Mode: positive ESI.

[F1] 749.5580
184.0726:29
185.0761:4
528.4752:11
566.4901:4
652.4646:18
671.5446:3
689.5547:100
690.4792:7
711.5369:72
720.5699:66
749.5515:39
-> Tentative composition C43H78N2O6P+. RT 340 s.

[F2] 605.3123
215.1422:2 (C15H19O+)
223.0504:4
241.0613:1
243.1732:1 (C17H23O+)
252.2669:1
264.2670:10
271.2041:5 (C19H27O+)
279.1132:13
282.2776:1
297.1237:2
335.1755:9
343.0844:1 (C15H21O5P2+)
361.0949:1 (C15H23O6P2+)
493.1858:2 (C25H35O6P2+)
516.5112:1
534.5221:14
549.2495:2 (C29H43O6P2+ (loss of C4H8))
605.3129:100 (C33H51O6P2+ (precursor))
-> Tentative composition C33H51O6P2+. This scan alone may not settle the call. Estimated probability 0.89. RT 433 s.

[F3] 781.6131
124.9989:2
184.0729:100 (C5H15NO4P+)
598.5518:4
722.5402:6
741.6212:3
759.5671:3
759.6336:62
781.6144:40 (C45H86N2O6P+ (precursor))
-> Tentatively the lipid SM 40:4;O2 (C45H85N2O6P, [M+H]+). This scan alone may not settle the call. Estimated probability 0.55. RT 442 s.

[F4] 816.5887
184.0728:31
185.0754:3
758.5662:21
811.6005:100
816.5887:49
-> Tentative composition C46H84NNaO7P+. Another ion of the same compound would help confirm this. RT 402 s.

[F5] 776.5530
184.0729:37 (C5H15NO4P+)
185.0758:5
294.3140:2
307.2991:3
385.2731:77
392.2915:34
508.2812:5 (C27H43NO6P+)
603.5322:13 (C39H71O4+)
635.5370:20
744.5873:100
758.5425:3
-> Composition C45H79NO7P+; not identified further. Estimated probability 0.98. RT 437 s.

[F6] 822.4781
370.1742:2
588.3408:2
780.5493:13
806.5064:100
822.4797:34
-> Tentative composition C48H69KN3O6+. Another ion of the same compound would help confirm this. Some main peaks are unassigned, so the spectrum may be mixed. RT 341 s.

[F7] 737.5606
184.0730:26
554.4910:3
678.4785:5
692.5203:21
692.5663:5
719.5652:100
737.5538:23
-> Tentative composition C40H79N2NaO6P+. Another ion of the same compound would help confirm this. Some main peaks are unassigned, so the spectrum may be mixed. RT 349 s.

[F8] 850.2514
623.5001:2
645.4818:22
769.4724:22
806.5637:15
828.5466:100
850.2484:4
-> Likely siloxane background ion. This scan alone may not settle the call. Estimated probability 0.91. RT 373 s.

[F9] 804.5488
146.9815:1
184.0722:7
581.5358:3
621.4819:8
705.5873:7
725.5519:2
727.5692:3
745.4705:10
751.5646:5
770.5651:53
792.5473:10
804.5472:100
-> Tentative composition C44H80NNaO8P+. RT 373 s.

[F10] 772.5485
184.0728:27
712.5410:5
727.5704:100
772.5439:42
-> Tentative composition C42H79NO9P+. RT 338 s.

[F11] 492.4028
102.1286:4
165.0895:4 (C10H13O2+)
167.0686:5 (C9H11O3+)
193.0844:3
403.3534:3
411.3595:3
419.2259:4
429.3705:35 (C29H49O2+ (loss of CH5NO2))
431.3481:89 (C28H47O3+ (loss of C2H7NO))
433.3582:11
447.3472:5 (C28H47O4+ (loss of C2H7N))
453.3310:11
461.4000:4
469.3247:7
469.3622:100
476.4060:9
478.3900:7 (C29H52NO4+ (loss of CH2))
492.4062:10 (C30H54NO4+ (precursor))
-> Tentative composition C30H54NO4+. This scan alone may not settle the call. Estimated probability 0.69. RT 331 s.
Structure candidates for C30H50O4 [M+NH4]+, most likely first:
- 16% Diundecyl phthalate, CCCCCCCCCCCOC(=O)c1ccccc1C(=O)OCCCCCCCCCCC
- 3% bis(9-methyldecyl) benzene-1,2-dicarboxylate, CC(C)CCCCCCCCOC(=O)c1ccccc1C(=O)OCCCCCCCCC(C)C
- 81% none of these

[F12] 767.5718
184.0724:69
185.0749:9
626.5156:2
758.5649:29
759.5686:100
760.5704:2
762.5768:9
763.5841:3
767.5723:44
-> Tentative composition C44H81NO7P+. The selected precursor is its M+1 isotope peak. RT 380 s.

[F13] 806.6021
124.9993:3
184.0726:100 (C5H15NO4P+)
524.3665:2
786.5955:72
-> Tentative composition C47H85NO7P+. This scan alone may not settle the call. Estimated probability 0.83. RT 422 s.

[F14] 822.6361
184.0727:22 (C5H15NO4P+)
764.6024:1
788.6125:15
819.9974:1
822.6326:100 (C48H89NO7P+ (precursor))
-> Likely the lipid PC O-40:5 (C48H88NO7P, [M+H]+). Estimated probability 0.81. RT 452 s.

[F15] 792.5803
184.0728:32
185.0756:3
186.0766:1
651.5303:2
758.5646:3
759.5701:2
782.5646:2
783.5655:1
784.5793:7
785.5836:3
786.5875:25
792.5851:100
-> Tentative composition C46H83NO7P+. This scan alone may not settle the call. RT 397 s.

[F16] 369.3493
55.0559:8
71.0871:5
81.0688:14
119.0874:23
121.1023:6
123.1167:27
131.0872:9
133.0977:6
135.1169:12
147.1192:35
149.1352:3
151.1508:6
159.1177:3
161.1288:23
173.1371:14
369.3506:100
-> Tentative composition C27H45+. RT 372 s.

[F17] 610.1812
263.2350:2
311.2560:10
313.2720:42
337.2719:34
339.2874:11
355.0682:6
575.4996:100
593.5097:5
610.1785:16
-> Likely siloxane background ion. This scan alone may not settle the call. Estimated probability 0.93. RT 458 s.

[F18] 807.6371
124.9999:2
184.0731:100 (C5H15NO4P+)
185.0758:5
624.5016:7
748.4946:8
784.5822:44
804.9968:2
-> Tentatively the lipid SM 42:5;O2 (C47H87N2O6P, [M+H]+). Estimated probability 0.67. RT 394 s.

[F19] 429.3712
57.0718:6
121.1016:5 (C9H13+)
135.0767:5
137.0934:3
137.1059:2
149.0911:13
163.1100:17
165.0899:61 (C10H13O2+)
175.1120:8 (C12H15O+)
177.0903:7 (C11H13O2+)
189.1229:3
191.1032:7
201.1286:3 (C14H17O+)
205.1179:15
219.1349:7
303.2193:3
401.3626:4
429.3700:100 (C29H49O2+ (precursor))
-> Composition C29H49O2+; not identified further. This scan alone may not settle the call. Estimated probability 0.96. RT 420 s.
Structure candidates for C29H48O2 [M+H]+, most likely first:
- 23% Cc1c(C)c2c(c(C)c1O)CCC(C)(C=CCC(C)CCCC(C)CCCC(C)C)O2
- 77% none of these

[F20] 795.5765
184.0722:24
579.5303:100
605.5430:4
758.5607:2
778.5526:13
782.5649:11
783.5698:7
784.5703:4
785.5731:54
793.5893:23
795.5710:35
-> Tentative composition C45H81NO8P+. The selected precursor is its M+1 isotope peak. Estimated probability 0.52. RT 381 s.

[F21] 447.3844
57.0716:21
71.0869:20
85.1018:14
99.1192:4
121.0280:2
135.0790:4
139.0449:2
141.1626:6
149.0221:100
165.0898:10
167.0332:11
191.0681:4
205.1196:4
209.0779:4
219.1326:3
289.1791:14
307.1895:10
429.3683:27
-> Tentative composition C29H51O3+. This scan alone may not settle the call. RT 335 s.

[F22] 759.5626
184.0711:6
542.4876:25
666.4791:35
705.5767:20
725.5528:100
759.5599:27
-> Tentative composition C41H80N2O8P+. RT 356 s.

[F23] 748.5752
184.0722:30 (C5H15NO4P+)
337.2724:22 (C21H37O3+)
363.2863:3 (C23H39O3+)
364.2596:2
390.2733:11 (C20H41NO4P+)
460.2783:1
577.5146:15 (C37H69O4+)
585.5195:22
718.5482:18
726.5385:68
748.5810:100 (C41H83NO8P+ (precursor))
-> Tentative composition C41H83NO8P+. Estimated probability 0.80. RT 416 s.

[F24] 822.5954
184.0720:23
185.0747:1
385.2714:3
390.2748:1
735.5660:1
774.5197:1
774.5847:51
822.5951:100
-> Tentative composition C47H85NO8P+. This scan alone may not settle the call. RT 407 s.

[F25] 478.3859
88.1128:100 (C5H14N+)
133.1003:3
135.1155:10 (C10H15+)
147.1176:6 (C11H15+)
149.1340:2
161.1327:10 (C12H17+)
175.1485:3
177.1632:4
203.1795:2
369.3495:60 (C27H45+)
478.3791:13
-> Tentative composition C29H52NO4+. Estimated probability 0.81. RT 372 s.

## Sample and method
Study design: Human plasma lipidomics after dietary interventions: a saturated versus monounsaturated fat diet for 4 weeks, or overfeeding for 2 weeks. Runs are mostly individual plasma samples plus reference pooled samples.
Run type: pooled QC
Dataset: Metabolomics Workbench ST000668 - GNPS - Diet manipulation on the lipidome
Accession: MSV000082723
